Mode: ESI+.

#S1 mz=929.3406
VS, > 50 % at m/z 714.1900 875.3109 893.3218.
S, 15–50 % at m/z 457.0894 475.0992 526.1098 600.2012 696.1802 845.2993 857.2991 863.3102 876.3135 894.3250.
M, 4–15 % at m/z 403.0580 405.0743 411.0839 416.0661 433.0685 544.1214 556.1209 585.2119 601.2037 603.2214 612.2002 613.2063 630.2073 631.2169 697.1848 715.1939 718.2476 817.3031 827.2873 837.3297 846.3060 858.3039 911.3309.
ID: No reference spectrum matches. No confident formula. Mass differences fit 2 H2O to 893.3218, 3 H2O to 875.3109. Retention time: 4.0 min.

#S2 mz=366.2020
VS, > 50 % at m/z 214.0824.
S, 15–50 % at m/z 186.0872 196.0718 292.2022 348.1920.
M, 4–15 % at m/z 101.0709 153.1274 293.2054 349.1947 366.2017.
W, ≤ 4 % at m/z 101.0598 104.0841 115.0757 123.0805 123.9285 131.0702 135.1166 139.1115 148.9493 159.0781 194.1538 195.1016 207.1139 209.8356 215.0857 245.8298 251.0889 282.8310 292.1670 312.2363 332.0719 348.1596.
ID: Tentative composition C18H28N3O5+. This ion alone may not settle the call. Retention time: 4.5 min.
Fragment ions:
  101.0709 C4H9N2O+
  153.1274 C10H17O+
  186.0872 C7H12N3O3+
  196.0718 C8H10N3O3+
  214.0824 C8H12N3O4+
  292.2022 C16H26N3O2+ (loss of C2H2O3)
  348.1920 C18H26N3O4+ (loss of H2O)
  366.2017 C18H28N3O5+ precursor

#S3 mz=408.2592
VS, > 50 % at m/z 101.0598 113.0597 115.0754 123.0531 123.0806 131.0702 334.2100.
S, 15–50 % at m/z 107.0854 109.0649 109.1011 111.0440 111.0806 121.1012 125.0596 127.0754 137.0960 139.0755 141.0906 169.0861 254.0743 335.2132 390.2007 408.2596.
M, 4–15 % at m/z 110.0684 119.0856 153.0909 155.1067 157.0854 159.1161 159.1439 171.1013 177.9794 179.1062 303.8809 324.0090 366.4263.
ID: Tentative composition C19H38NO8+. Retention time: 4.9 min.
Fragment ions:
  101.0598 C5H9O2+
  107.0854 C8H11+
  109.0649 C7H9O+
  109.1011 C8H13+
  111.0440 C6H7O2+
  111.0806 C7H11O+
  113.0597 C6H9O2+
  115.0754 C6H11O2+
  119.0856 C9H11+
  121.1012 C9H13+
  123.0806 C8H11O+
  127.0754 C7H11O2+
  131.0702 C6H11O3+
  137.0960 C9H13O+
  139.0755 C8H11O2+
  141.0906 C8H13O2+
  153.0909 C9H13O2+
  155.1067 C9H15O2+
  157.0854 C8H13O3+
  159.1161 C12H15+
  169.0861 C9H13O3+
  171.1013 C9H15O3+
  179.1062 C11H15O2+
  408.2596 C19H38NO8+ precursor

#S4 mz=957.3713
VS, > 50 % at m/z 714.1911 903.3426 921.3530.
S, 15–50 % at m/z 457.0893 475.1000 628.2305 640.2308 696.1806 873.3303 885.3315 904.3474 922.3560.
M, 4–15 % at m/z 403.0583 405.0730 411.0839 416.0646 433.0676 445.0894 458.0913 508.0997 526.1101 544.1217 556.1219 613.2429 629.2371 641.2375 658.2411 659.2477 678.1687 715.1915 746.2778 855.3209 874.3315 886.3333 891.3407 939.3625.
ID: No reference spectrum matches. No confident formula. Mass differences fit 2 H2O to 921.3530, 3 H2O to 903.3426. Retention time: 4.9 min.

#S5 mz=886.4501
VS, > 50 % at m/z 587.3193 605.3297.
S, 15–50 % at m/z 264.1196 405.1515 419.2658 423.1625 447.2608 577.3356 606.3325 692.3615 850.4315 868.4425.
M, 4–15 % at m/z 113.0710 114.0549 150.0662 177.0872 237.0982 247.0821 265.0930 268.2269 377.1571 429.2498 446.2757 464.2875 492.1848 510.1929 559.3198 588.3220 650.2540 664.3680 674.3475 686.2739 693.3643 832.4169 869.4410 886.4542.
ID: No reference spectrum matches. No confident formula. Mass differences fit 2 H2O to 850.4315. By mass alone: 114.0549 C5H8NO2+, 113.0710 C5H9N2O+. Retention time: 5.1 min.

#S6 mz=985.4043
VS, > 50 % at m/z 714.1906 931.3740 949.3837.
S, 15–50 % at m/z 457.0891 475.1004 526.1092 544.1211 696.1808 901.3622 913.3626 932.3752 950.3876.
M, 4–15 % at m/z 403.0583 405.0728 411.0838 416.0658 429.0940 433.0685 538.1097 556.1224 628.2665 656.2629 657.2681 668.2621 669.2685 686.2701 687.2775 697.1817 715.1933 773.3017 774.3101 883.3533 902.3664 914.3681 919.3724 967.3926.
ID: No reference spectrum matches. No confident formula. Mass differences fit 2 H2O to 949.3837, 3 H2O to 931.3740. Retention time: 5.4 min.

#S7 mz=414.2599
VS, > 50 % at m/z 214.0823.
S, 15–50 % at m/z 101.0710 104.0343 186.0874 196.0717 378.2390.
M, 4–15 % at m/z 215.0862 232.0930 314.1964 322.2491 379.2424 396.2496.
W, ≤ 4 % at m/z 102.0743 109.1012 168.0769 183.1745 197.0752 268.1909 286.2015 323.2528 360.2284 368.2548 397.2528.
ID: Likely formula C20H35N3O6 ([M+H]+, ion C20H36N3O6+). Retention time: 5.8 min.
Fragment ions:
  101.0710 C4H9N2O+
  104.0343 C3H6NO3+
  186.0874 C7H12N3O3+
  196.0717 C8H10N3O3+
  214.0823 C8H12N3O4+
  232.0930 C8H14N3O5+
  314.1964 C16H28NO5+
  322.2491 C18H32N3O2+ (loss of C2H4O4)
  378.2390 C20H32N3O4+ (loss of 2 H2O)
  396.2496 C20H34N3O5+ (loss of H2O)

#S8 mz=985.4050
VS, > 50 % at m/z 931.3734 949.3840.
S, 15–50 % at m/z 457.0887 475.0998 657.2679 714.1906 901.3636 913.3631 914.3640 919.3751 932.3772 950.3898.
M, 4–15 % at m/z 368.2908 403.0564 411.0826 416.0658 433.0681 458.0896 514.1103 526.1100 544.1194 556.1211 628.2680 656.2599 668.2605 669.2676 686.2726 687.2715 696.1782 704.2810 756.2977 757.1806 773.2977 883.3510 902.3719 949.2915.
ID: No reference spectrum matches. No confident formula. Mass differences fit 2 H2O to 949.3840, 3 H2O to 931.3734. Retention time: 5.9 min.

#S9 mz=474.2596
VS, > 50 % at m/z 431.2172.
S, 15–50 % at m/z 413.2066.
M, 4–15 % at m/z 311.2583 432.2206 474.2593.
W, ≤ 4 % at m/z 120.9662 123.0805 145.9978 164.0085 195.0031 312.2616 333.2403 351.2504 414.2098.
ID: A weak lead: LPE 16:1, C21H42NO7P, [M+Na]+. Retention time: 6.9 min.
Fragment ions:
  311.2583 C19H35O3+
  413.2066 C19H35NaO6P+ (loss of C2H7NO)
  431.2172 C19H37NaO7P+ (loss of C2H5N)
  474.2593 C21H42NNaO7P+ precursor

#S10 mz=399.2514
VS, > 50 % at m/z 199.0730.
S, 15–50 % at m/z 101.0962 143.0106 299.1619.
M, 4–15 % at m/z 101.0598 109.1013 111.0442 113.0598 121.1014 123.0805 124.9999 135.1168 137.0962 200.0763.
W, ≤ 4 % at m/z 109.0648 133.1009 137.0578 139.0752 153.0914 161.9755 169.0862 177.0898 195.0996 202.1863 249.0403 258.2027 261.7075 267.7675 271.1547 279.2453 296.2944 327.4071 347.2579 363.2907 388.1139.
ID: [M+H]+ of C18H39O7P, probably Tri(butoxyethyl)phosphate, CCCCOCCOP(=O)(OCCOCCCC)OCCOCCCC. Likely class: Organic phosphoric acids and derivatives. Retention time: 7.5 min.
Fragment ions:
  101.0598 C5H9O2+
  101.0962 C6H13O+
  109.1013 C8H13+
  111.0442 C6H7O2+
  113.0598 C6H9O2+
  121.1014 C9H13+
  123.0805 C8H11O+
  124.9999 C2H6O4P+
  135.1168 C10H15+
  137.0962 C9H13O+
  143.0106 C2H8O5P+
  199.0730 C6H16O5P+
  299.1619 C12H28O6P+
Structure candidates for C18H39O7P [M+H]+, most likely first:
  Tri(butoxyethyl)phosphate, CCCCOCCOP(=O)(OCCOCCCC)OCCOCCCC (0.89)
  something else (0.11)

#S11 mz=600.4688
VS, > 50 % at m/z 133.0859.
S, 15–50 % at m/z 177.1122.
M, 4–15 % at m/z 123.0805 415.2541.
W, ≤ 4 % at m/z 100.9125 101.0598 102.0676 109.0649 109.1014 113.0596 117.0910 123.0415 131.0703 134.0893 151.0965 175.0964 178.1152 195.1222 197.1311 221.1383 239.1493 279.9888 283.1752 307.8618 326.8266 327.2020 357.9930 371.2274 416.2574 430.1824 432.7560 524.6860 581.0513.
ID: [M+NH4]+ of C30H62O10; probably Polidocanol, CCCCCCCCCCCCOCCOCCOCCOCCOCCOCCOCCOCCOCCO or a near isomer. Likely class: Organooxygen compounds. Retention time: 7.7 min.
Fragment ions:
  123.0805 C8H11O+
  133.0859 C6H13O3+
  177.1122 C8H17O4+
  415.2541 C18H39O10+
Structure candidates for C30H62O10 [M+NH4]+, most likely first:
  Polidocanol, CCCCCCCCCCCCOCCOCCOCCOCCOCCOCCOCCOCCOCCO (0.76)
  something else (0.24)

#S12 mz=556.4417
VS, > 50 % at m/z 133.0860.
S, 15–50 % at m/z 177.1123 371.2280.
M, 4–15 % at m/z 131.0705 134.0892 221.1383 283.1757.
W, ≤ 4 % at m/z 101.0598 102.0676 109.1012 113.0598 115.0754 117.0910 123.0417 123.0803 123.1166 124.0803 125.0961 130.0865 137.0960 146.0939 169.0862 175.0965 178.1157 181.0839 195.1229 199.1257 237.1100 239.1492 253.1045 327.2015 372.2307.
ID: Tentatively Octaethylene glycol monododecyl ether, CCCCCCCCCCCCOCCOCCOCCOCCOCCOCCOCCOCCO or a related isomer (C28H58O9, [M+NH4]+). Likely class: Organooxygen compounds. Retention time: 7.8 min.
Fragment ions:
  131.0705 C6H11O3+
  133.0860 C6H13O3+
  177.1123 C8H17O4+
  221.1383 C10H21O5+
  283.1757 C12H27O7+
  371.2280 C16H35O9+
Structure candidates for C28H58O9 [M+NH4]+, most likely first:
  Octaethylene glycol monododecyl ether, CCCCCCCCCCCCOCCOCCOCCOCCOCCOCCOCCOCCO (0.67)
  something else (0.33)

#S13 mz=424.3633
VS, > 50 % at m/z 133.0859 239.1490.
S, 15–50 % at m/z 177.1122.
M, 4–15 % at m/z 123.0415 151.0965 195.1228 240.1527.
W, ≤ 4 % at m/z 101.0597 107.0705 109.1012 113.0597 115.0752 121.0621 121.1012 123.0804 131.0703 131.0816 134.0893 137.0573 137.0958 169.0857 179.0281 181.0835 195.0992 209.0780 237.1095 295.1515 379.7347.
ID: [M+NH4]+ of C22H46O6; probably Laureth-5, CCCCCCCCCCCCOCCOCCOCCOCCOCCO or a near isomer. Likely class: Organooxygen compounds. Retention time: 7.9 min.
Fragment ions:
  151.0965 C6H15O4+
  195.1228 C8H19O5+
  239.1490 C10H23O6+
Structure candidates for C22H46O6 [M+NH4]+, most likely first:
  Laureth-5, CCCCCCCCCCCCOCCOCCOCCOCCOCCO (0.44)
  CCCCCCCCCCC(C)OCCOCCOCCOCCOCCO (0.17)
  CCCCCCCCCC(CC)OCCOCCOCCOCCOCCO (0.04)
  CCCCCCCC(CCCC)OCCOCCOCCOCCOCCO (0.03)
  something else (0.32)

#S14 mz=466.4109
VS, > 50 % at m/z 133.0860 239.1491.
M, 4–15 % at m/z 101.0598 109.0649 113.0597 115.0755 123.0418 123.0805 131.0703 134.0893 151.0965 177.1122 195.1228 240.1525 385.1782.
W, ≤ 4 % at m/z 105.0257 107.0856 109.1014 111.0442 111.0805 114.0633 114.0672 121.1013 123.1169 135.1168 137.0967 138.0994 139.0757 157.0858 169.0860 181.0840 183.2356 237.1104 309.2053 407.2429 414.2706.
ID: Tentative composition C25H56NO6+. Retention time: 8.1 min.
Fragment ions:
  101.0598 C5H9O2+
  109.0649 C7H9O+
  113.0597 C6H9O2+
  115.0755 C6H11O2+
  123.0805 C8H11O+
  131.0703 C6H11O3+
  151.0965 C6H15O4+
  195.1228 C8H19O5+
  239.1491 C10H23O6+
Structure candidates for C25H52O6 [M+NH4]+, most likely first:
  CCCCCCCCCCCCCCCOCCOCCOCCOCCOCCO (0.22)
  CCCCCCCCCCCCCC(C)OCCOCCOCCOCCOCCO (in silico) (0.03)
  something else (0.75)

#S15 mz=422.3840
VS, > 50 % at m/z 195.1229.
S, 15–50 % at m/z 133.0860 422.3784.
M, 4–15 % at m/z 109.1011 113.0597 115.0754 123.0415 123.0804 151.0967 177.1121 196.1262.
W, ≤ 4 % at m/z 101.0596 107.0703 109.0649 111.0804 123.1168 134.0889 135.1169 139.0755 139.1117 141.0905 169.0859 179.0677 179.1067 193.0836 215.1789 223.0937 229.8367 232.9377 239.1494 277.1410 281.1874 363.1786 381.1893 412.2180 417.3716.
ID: Likely formula C23H48O5 ([M+NH4]+, ion C23H52NO5+). Retention time: 8.1 min.
Fragment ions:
  109.1011 C8H13+
  113.0597 C6H9O2+
  115.0754 C6H11O2+
  123.0804 C8H11O+
  151.0967 C6H15O4+
  195.1229 C8H19O5+
Structure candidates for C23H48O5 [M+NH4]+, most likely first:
  2-[2-[2-(2-pentadecoxyethoxy)ethoxy]ethoxy]ethanol, CCCCCCCCCCCCCCCOCCOCCOCCOCCO (0.48)
  something else (0.52)

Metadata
Source: Variovorax sp. OK212
Acquired on: Q Exactive
Study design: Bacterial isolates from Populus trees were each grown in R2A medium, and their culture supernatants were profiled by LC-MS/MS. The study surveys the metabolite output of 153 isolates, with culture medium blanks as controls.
Sample metadata: extract: methanol-water (1:1); material: culture supernatant; strain: Variovorax sp. OK212; medium: R2A; method: C18 reverse phase, positive mode, Q Exactive
Data set: Populus trees 153 microbial isolates
Keywords: Populus tree, Plant-microbiome
